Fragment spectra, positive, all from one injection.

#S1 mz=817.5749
strong (>30%): 355.2597 [C24H35O2+] 373.2709 [C24H37O3+]
medium (5-30%): 356.2650 374.2758 337.2492 [C24H33O+]
weak (<5%): 159.1158 [C12H15+] 357.2678
Assignment: Best ion formula, uncertain: C48H81O10+. A better scan would help confirm this. RT = 4.8 min.
Candidates for C24H40O5 [2M+H]+, with the chance of each: Muricholic acid, CC(CCC(=O)O)C1CCC2C3C(O)C(O)C4CC(O)CCC4(C)C3CCC12C 0.30; CC(CCC(=O)O)C1CCC2C3C(O)CC4CC(O)CCC4(C)C3C(O)CC12C 0.06; not listed 0.64

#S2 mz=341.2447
strong (>30%): 341.2462 [C23H33O2+ (precursor)] 171.1157 [C13H15+] 173.1306 [C13H17+] 281.2255 [C21H29+ (C2H4O2 lost)] 145.1003 [C11H13+] 147.1145 187.1460 [C14H19+] 105.0693 [C8H9+] 199.1471 [C15H19+]
medium (5-30%): 119.0843 [C9H11+] 185.1307 [C14H17+] 213.1618 [C16H21+] 159.1146 [C12H15+] 254.2014 197.1304 [C15H17+] 133.0997 [C10H13+] 239.1775 [C18H23+] 231.1365 [C15H19O2+]
Assignment: C23H33O2+; most likely C23H36O4 as [M+H-2H2O]+. No structure assigned. Class: Steroids and steroid derivatives. RT = 4.9 min.
Candidates for C23H36O4 [M+H-2H2O]+, with the chance of each: CC(CC(=O)O)C1CCC2C3C=CC4CC(O)CCC4(C)C3CC(O)C12C 0.08; CC(CC(=O)O)C1C=CC2C3C(O)CC4CC(O)CCC4(C)C3CCC12C (in silico) 0.03; not listed 0.89

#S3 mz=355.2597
strong (>30%): 235.1465 143.0842 [C11H11+] 145.0995 [C11H13+] 185.1307 [C14H17+] 157.1002 [C12H13+] 209.1309 [C16H17+] 183.1154 [C14H15+] 297.1826 [C20H25O2+ (C4H10 lost)] 225.1616 [C17H21+] 227.1419 [C16H19O+] 245.1519 [C16H21O2+] 253.1570 [C18H21O+] 171.1143 271.1666 [C18H23O2+ (C6H12 lost)] 170.1081 169.0994 [C13H13+] 335.2325 353.2430
Assignment: Ion formula C24H35O2+; adduct and structure open. May be an in-source fragment. RT = 4.9 min

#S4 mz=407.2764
strong (>30%): 390.2617 353.2454 [C24H33O2+ (3 H2O lost)] 358.2361
medium (5-30%): 371.2542 [C24H35O3+ (2 H2O lost)] 335.2339 [C24H31O+ (H8O4 lost)] 145.1002 [C11H13+] 354.2499 391.2617 355.2603 147.1153 [C11H15+] 159.1147 [C12H15+] 173.1318 [C13H17+] 107.0849 [C8H11+] 157.0990 [C12H13+] 135.1176 [C10H15+] 197.1308 [C15H17+] 326.2105 133.0983
Assignment: C24H39O5+; most likely C24H38O5 as [M+H]+. No structure assigned. Class: Steroids and steroid derivatives. RT = 5.1 min

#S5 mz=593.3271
strong (>30%): 180.1010 [C10H14NO2+] 303.1689
medium (5-30%): 181.1036 304.1723 343.1631
weak (<5%): 344.1697 345.1793
Assignment: [M+H]+ of C33H44N4O6; best candidate, uncertain: Urobilinogen, CCC1=C(C)C(Cc2[nH]c(Cc3[nH]c(CC4NC(=O)C(C)=C4CC)c(C)c3CCC(=O)O)c(CCC(=O)O)c2C)NC1=O. Class: Tetrapyrroles and derivatives. RT = 5.4 min.
Candidates for C33H44N4O6 [M+H]+, with the chance of each: Urobilinogen, CCC1=C(C)C(Cc2[nH]c(Cc3[nH]c(CC4NC(=O)C(C)=C4CC)c(C)c3CCC(=O)O)c(CCC(=O)O)c2C)NC1=O 0.64; CCC1=C(C)C(Cc2[nH]c(Cc3[nH]c(CC4NC(=O)C(CC)=C4C)c(C)c3CCC(=O)O)c(CCC(=O)O)c2C)NC1=O 0.06; not listed 0.30

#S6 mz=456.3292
strong (>30%): 456.3292 [C25H46NO6+ (precursor)]
medium (5-30%): 85.0280 [C4H5O2+] 277.2164 [C18H29O2+] 121.0995 [C9H13+] 144.1019 [C7H14NO2+] 361.2391 [C22H33O4+ (C3H13NO2 lost)] 133.1019 [C10H13+] 379.2412 135.1096 278.2115 [C17H28NO2+] 81.0707 [C6H9+] 149.1342
weak (<5%): 259.2091 145.1046 149.0963 [C10H13O+] 129.1018 151.0753 [C9H11O2+] 161.1308 [C12H17+]
Assignment: Best ion formula, uncertain: C25H46NO6+. RT = 5.5 min

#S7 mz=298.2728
strong (>30%): 280.2635 [C18H34NO+ (H2O lost)] 250.2515 [C17H32N+ (CH4O2 lost)]
medium (5-30%): 262.2516 [C18H32N+ (2 H2O lost)] 281.2657 82.0645 [C5H8N+] 93.0697 [C7H9+] 121.0999 [C9H13+] 95.0853 [C7H11+] 81.0692 [C6H9+] 222.1291 109.1014 [C8H13+] 263.2555 136.1165 79.0554 [C6H7+] 108.0801 [C7H10N+] 107.0848 [C8H11+] 91.0541 [C7H7+] 83.0860 [C6H11+]
Assignment: Tentatively the lipid SPB 18:2;O2 (C18H35NO2, [M+H]+). RT = 5.9 min

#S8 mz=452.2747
strong (>30%): 311.2568 [C19H35O3+]
medium (5-30%): 312.2606 280.2631 [C18H34NO+]
weak (<5%): 155.0097 [C3H8O5P+] 237.2204 [C16H29O+] 135.1165 [C10H15+]
Assignment: C21H43NO7P+; most likely C21H42NO7P as [M+H]+. No structure assigned. A better scan would help confirm this. RT = 6.1 min

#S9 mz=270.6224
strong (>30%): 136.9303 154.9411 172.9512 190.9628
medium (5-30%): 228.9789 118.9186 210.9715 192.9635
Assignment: Likely inorganic or metal-containing ion. RT = 6.2 min

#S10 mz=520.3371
strong (>30%): 184.0728 [C5H15NO4P+]
medium (5-30%): 104.1066 [C5H14NO+] 520.3367 [C26H51NO7P+ (precursor)] 124.9988 [C2H6O4P+] 185.0761
Assignment: Tentatively the lipid LPC 18:2 (C26H50NO7P, [M+H]+). RT = 6.3 min

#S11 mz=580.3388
strong (>30%): 179.0480 162.0212 [C5H8NO3S+] 233.0586 308.0912
medium (5-30%): 137.1314 [C10H17+] 130.0487 [C5H8NO3+] 149.1333 [C11H17+] 449.1999 [C24H33O6S+] 76.0219 [C2H6NS+] 121.1009 [C9H13+] 81.0706 [C6H9+] 291.0646 144.0095 181.0461 [C4H9N2O6+] 107.0854 [C8H11+] 467.2095 142.0314 [C6H8NOS+] 187.0545
Assignment: [M+H]+ of C30H49N3O6S; a weak lead is CC(C)=CCCC(C)=CCCC(C)=CCCC(C)=CCSCC(NC(=O)CCC(N)C(=O)O)C(=O)NCC(=O)O or something close to it. Class: Carboxylic acids and derivatives. A better scan would help confirm this. RT = 6.4 min.
Candidates for C30H49N3O6S [M+H]+, with the chance of each: CC(C)=CCCC(C)=CCCC(C)=CCCC(C)=CCSCC(NC(=O)CCC(N)C(=O)O)C(=O)NCC(=O)O 0.59; CC(C)=CCCC(C)=CCCC(C)=CCCC(C)=CCNC(CCC(=O)NC(CS)C(=O)NCC(=O)O)C(=O)O 0.08; not listed 0.33

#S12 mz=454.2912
strong (>30%): 313.2728 [C19H37O3+]
medium (5-30%): 314.2762 282.2787 [C18H36NO+]
weak (<5%): 283.2810
Assignment: Tentatively the lipid LPE 16:0 (C21H44NO7P, [M+H]+). RT = 6.5 min

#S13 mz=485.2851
strong (>30%): 313.2725 [C19H37O3+]
medium (5-30%): 314.2759 155.0097 [C3H8O5P+] 173.0209 98.9833 [H4O4P+]
Assignment: Likely the lipid LPG 16:0 (C22H45O9P, [M+H]+). RT = 6.6 min

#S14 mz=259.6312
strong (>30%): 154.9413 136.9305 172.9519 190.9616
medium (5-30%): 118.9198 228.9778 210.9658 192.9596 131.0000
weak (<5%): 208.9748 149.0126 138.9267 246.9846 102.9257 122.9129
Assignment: Likely inorganic or metal-containing ion. RT = 6.6 min

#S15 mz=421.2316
strong (>30%): 85.0282 [C4H5O2+] 144.1029
medium (5-30%): 421.2324 [C18H39NaO7P+ (precursor)] 419.1807 221.0547 119.0866 [C9H11+] 263.2391 95.0861 [C7H11+] 129.0735 149.0146 133.1003 107.0836 321.1465 [C12H27NaO6P+] 146.9796 [C2H5NaO4P+] 337.2125 [C16H34O5P+ (C2H5NaO2 lost)]
Assignment: [M+Na]+ of C18H39O7P, probably Tri(butoxyethyl)phosphate, CCCCOCCOP(=O)(OCCOCCCC)OCCOCCCC. Class: Organic phosphoric acids and derivatives. A better scan would help confirm this. RT = 6.9 min.
Candidates for C18H39O7P [M+Na]+, with the chance of each: Tri(butoxyethyl)phosphate, CCCCOCCOP(=O)(OCCOCCCC)OCCOCCCC 0.81; not listed 0.19

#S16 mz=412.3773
strong (>30%): 312.2885 [C19H38NO2+] 255.2311 [C16H31O2+] 412.3805 [C25H50NO3+ (precursor)]
medium (5-30%): 313.2928 272.2599 [C16H34NO2+] 256.2394 369.1953 102.0925 [C5H12NO+] 351.1822 85.0650 [C5H9O+] 123.1147 [C9H15+]
weak (<5%): 355.2105 319.1865
Assignment: C25H50NO3+; most likely C25H49NO3 as [M+H]+. No structure assigned. Class: Fatty Acyls. RT = 6.9 min.
Candidates for C25H49NO3 [M+H]+, with the chance of each: CCCCCCCCCCCCCC(=O)OCCN1C(C)(C)CC(O)CC1(C)C (in silico) 0.18; not listed 0.82

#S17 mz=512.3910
strong (>30%): 312.2903 [C19H38NO2+] 255.2320 [C16H31O2+]
medium (5-30%): 313.2912 123.1160 [C9H15+] 512.3888 [C29H54NO6+ (precursor)] 375.2433 339.2188 [C19H31O5+] 102.0896 [C5H12NO+] 256.2393 81.0699 [C6H9+]
Assignment: Best ion formula, uncertain: C29H54NO6+. A better scan would help confirm this. RT = 7.1 min.
Candidates for C29H53NO6 [M+H]+, with the chance of each: CCCCCCCCCCCCCC(=O)OCCN1C(C)(C)CC(OC(=O)CCC(=O)O)CC1(C)C (in silico) 0.11; not listed 0.89

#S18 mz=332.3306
strong (>30%): 119.0852 [C9H11+]
medium (5-30%): 212.2370 [C14H30N+] 117.0699 [C9H9+] 120.0889 332.3311 [C23H42N+ (precursor)] 91.0544 [C7H7+]
Assignment: [M]+ of C23H42N; probably dodecyl-[(4-ethylphenyl)methyl]-dimethylazanium, CCCCCCCCCCCC[N+](C)(C)Cc1ccc(CC)cc1 or a near isomer. Class: Benzene and substituted derivatives. RT = 7.1 min.
Candidates for C23H42N [M]+, with the chance of each: dodecyl-[(4-ethylphenyl)methyl]-dimethylazanium, CCCCCCCCCCCC[N+](C)(C)Cc1ccc(CC)cc1 0.72; not listed 0.28

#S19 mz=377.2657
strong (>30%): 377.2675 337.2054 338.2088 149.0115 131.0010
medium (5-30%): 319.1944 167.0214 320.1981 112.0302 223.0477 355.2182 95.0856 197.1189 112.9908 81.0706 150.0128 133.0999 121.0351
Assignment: Ion formula C21H38NaO4+; adduct and structure open. This ion alone may not settle the call. Much of the strong signal is not assigned to this ion. RT = 7.6 min

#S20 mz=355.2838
strong (>30%): 95.0854 [C7H11+] 263.2354 [C18H31O+ (C3H8O3 lost)] 109.1009 [C8H13+] 245.2265 [C18H29+] 81.0706 [C6H9+] 123.1172 [C9H15+] 133.1007 [C10H13+] 161.1318 [C12H17+] 337.2737 [C21H37O3+ (H2O lost)] 121.1006 [C9H13+] 119.0847 [C9H11+] 149.1321 [C11H17+] 137.1322 [C10H17+] 107.0850 [C8H11+] 147.1160 [C11H15+]
medium (5-30%): 105.0693 [C8H9+] 135.1174 [C10H15+] 175.1474 [C13H19+]
Assignment: C21H39O4+; most likely C21H38O4 as [M+H]+. No structure assigned. RT = 7.6 min

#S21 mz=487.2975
strong (>30%): 375.1724 [C21H28O4P+] 319.1066 [C17H20O4P+] 263.0457
medium (5-30%): 376.1740 320.1099 431.2370 [C25H36O4P+ (C4H8 lost)] 485.3174 264.0513 337.2101 321.1194
Assignment: [M+H]+ of C29H43O4P; best candidate, uncertain: CC(C)(C)c1cc2c(c(C(C)(C)C)c1)OP(=O)(O)Oc1c(cc(C(C)(C)C)cc1C(C)(C)C)C2. Class: Organic phosphoric acids and derivatives. RT = 7.7 min.
Candidates for C29H43O4P [M+H]+, with the chance of each: CC(C)(C)c1cc2c(c(C(C)(C)C)c1)OP(=O)(O)Oc1c(cc(C(C)(C)C)cc1C(C)(C)C)C2 0.58; not listed 0.42

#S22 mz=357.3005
strong (>30%): 119.0858 [C9H11+] 265.2517 [C18H33O+ (C3H8O3 lost)] 135.1176 [C10H15+] 121.1008 [C9H13+] 247.2423 [C18H31+] 95.0859 [C7H11+] 109.1010 [C8H13+]
medium (5-30%): 339.2909 [C21H39O3+ (H2O lost)] 149.1323 [C11H17+] 107.0860 [C8H11+] 240.2683 81.0703 [C6H9+] 83.0866 [C6H11+] 97.1020 [C7H13+] 111.1181 [C8H15+] 139.1106 [C9H15O+] 125.0965 [C8H13O+] 163.1475 [C12H19+]
Assignment: C21H41O4+; most likely C21H40O4 as [M+H]+. No structure assigned. Class: Glycerolipids. RT = 8.0 min

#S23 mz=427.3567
strong (>30%): 165.0912 [C10H13O2+]
medium (5-30%): 205.1234 [C13H17O2+] 149.0947 [C10H13O+] 427.3562 [C29H47O2+ (precursor)] 163.1124 [C11H15O+] 191.1078 [C12H15O2+] 203.1042 [C13H15O2+] 177.0933 175.1093 [C12H15O+] 137.0948 [C9H13O+] 219.1345 187.1111 [C13H15O+]
weak (<5%): 177.1263 [C12H17O+] 107.0893 166.0944
Assignment: Best ion formula, uncertain: C29H47O2+. A better scan would help confirm this. RT = 8.3 min.
Candidates for C29H46O2 [M+H]+, with the chance of each: CC(C)=CCCC(C)=CCCC(C)CCCC1(C)CCc2c(C)c(O)c(C)c(C)c2O1 0.28; CC(C)=CCCC(C)=CCCC(C)=CCCC(C)CCc1c(C)c(O)c(C)c(C)c1O 0.05; not listed 0.67

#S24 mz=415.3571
strong (>30%): 151.0757 [C9H11O2+]
medium (5-30%): 191.1069 [C12H15O2+] 152.0783 177.0911 [C11H13O2+] 205.1190
weak (<5%): 123.0792 [C8H11O+]
Assignment: C28H47O2+; most likely C28H46O2 as [M+H]+. No structure assigned. Class: Prenol lipids. RT = 8.7 min.
Candidates for C28H46O2 [M+H]+, with the chance of each: CC(C)=CCCC(C)CCCC(C)CCCC1(C)CCc2cc(O)c(C)c(C)c2O1 0.15; CC(C)=CCCC(C)CCCC(C)CCCC1(C)CCc2c(C)c(O)cc(C)c2O1 0.13; not listed 0.72

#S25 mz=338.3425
strong (>30%): 338.3422 [C22H44NO+ (precursor)] 135.1172 [C10H15+] 97.1012 [C7H13+] 83.0863 [C6H11+] 114.0915 [C6H12NO+] 149.1324 [C11H17+] 121.1012 [C9H13+] 95.0861 [C7H11+] 100.0764 [C5H10NO+] 128.1065 [C7H14NO+] 107.0855 [C8H11+] 109.1013 [C8H13+] 303.3049 [C22H39+ (H2O + NH3 lost)] 93.0703 [C7H9+] 321.3153 [C22H41O+ (NH3 lost)] 125.0960 [C8H13O+] 111.1171 [C8H15+] 97.0652 [C6H9O+]
Assignment: Tentatively the lipid FA 22:1 amide (C22H43NO, [M+H]+). RT = 9.2 min

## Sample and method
Sample origin: Mus musculus
Acquired on: impact
Method: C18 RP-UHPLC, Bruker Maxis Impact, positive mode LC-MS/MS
Keywords: GNPS, Metabolomics, mus musculus
Repository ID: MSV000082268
